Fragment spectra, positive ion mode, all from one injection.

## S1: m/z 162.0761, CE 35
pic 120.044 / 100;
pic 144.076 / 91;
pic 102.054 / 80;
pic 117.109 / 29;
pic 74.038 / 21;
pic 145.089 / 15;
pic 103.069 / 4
Best ion formula, uncertain: C6H12NO4+. This scan alone may not settle the call. Much of the strong signal is not assigned to this ion. Eluted at 607 s.

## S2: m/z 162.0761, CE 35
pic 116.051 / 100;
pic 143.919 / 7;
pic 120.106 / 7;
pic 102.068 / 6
Best ion formula, uncertain: C6H12NO4+. This scan alone may not settle the call. Much of the strong signal is not assigned to this ion. Eluted at 612 s.

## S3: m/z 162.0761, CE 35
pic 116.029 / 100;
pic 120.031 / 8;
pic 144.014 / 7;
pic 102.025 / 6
Best ion formula, uncertain: C6H12NO4+. This scan alone may not settle the call. Much of the strong signal is not assigned to this ion. Eluted at 608 s.

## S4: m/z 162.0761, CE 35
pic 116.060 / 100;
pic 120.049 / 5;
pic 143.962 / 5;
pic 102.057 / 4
Best ion formula, uncertain: C6H12NO4+. This scan alone may not settle the call. Much of the strong signal is not assigned to this ion. Eluted at 610 s.

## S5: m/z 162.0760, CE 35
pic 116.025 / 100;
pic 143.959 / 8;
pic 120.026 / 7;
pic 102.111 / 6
Best ion formula, uncertain: C6H12NO4+. This scan alone may not settle the call. Much of the strong signal is not assigned to this ion. Eluted at 615 s.

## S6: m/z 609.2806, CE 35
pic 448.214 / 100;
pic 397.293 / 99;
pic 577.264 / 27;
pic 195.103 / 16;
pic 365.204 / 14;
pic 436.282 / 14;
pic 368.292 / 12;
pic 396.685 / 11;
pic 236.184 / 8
Best ion formula, uncertain: C33H41N2O9+. This scan alone may not settle the call. Eluted at 608 s.

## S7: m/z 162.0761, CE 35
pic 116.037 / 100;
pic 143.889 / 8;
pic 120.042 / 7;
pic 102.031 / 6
Best ion formula, uncertain: C6H12NO4+. This scan alone may not settle the call. Much of the strong signal is not assigned to this ion. Eluted at 606 s.

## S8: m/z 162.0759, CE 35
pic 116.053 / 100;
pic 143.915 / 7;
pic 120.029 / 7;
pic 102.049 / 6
Best ion formula, uncertain: C6H12NO4+. This scan alone may not settle the call. Much of the strong signal is not assigned to this ion. Eluted at 613 s.

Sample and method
Species named by the depositors: Cucurbita maxima
Mass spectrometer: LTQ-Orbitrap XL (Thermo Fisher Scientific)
Sample: isolate: KDRI2022_SE67_CM0001; treatment: boiled; tissue: fruit
Data set: LC-MS analysis of boiled squash
Repository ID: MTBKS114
